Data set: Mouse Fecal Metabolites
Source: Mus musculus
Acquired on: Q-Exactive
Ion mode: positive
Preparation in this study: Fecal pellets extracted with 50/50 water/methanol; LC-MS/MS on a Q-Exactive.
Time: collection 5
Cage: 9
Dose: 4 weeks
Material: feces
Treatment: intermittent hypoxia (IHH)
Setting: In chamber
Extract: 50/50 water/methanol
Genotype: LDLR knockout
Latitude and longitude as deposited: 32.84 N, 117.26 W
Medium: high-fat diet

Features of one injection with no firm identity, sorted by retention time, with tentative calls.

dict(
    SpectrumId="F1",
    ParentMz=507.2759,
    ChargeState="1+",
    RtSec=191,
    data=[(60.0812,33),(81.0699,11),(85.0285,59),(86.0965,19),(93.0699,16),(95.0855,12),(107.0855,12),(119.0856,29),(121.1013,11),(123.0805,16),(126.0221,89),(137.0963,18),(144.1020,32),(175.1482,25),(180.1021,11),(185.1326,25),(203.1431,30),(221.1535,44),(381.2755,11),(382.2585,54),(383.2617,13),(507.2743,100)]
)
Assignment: Ion C23H43N2O8S+, likely [M+H]+ of C23H42N2O8S; structure open.
Candidates for C23H42N2O8S [M+H]+, with the chance of each: 0.11 C[N+](C)(C)CC(CC(=O)[O-])OC(=O)CCCCCCCC=CCCCC(=O)NCCS(=O)(=O)O (in silico); 0.89 other
Peak formulas, by exact mass: 60.0812 C3H10N+; 81.0699 C6H9+; 85.0285 C4H5O2+; 86.0965 C5H12N+; 93.0699 C7H9+; 95.0855 C7H11+; 107.0855 C8H11+; 119.0856 C9H11+; 123.0805 C8H11O+; 126.0221 C2H8NO3S+; 137.0963 C9H13O+; 144.1020 C7H14NO2+; 175.1482 C13H19+; 180.1021 C10H14NO2+; 185.1326 C14H17+; 203.1431 C14H19O+; 221.1535 C14H21O2+; 382.2585 C21H36NO5+; 507.2743 C23H43N2O8S+ precursor

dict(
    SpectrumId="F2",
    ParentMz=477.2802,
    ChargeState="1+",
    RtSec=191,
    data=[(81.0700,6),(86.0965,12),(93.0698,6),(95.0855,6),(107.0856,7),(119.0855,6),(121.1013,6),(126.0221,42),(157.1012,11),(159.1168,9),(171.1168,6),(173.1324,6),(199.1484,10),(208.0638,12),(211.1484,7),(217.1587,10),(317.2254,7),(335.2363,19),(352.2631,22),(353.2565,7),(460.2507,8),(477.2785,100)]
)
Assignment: Tentative formulas, best first: C26H41N2O4S+ (score 0.14, explains 100%). Fragments with one fitting formula: 173.1324 C13H17+, 171.1168 C13H15+, 159.1168 C12H15+, 157.1012 C12H13+, 119.0855 C9H11+, 107.0856 C8H11+, 95.0855 C7H11+, 93.0698 C7H9+, 86.0965 C5H12N+, 81.0700 C6H9+. Often a marker: 86.0965 (leucine or isoleucine immonium); isomers are possible.

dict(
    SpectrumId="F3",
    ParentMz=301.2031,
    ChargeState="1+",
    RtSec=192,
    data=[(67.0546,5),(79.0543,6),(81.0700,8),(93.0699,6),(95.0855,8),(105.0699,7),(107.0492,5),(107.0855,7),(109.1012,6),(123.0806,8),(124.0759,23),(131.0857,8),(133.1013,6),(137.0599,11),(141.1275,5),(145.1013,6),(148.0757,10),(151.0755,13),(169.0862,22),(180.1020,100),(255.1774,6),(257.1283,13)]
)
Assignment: Ion formula probably C16H29O5+. Another ion of the same compound would help confirm this. Some main peaks are unassigned, so the spectrum may be mixed.
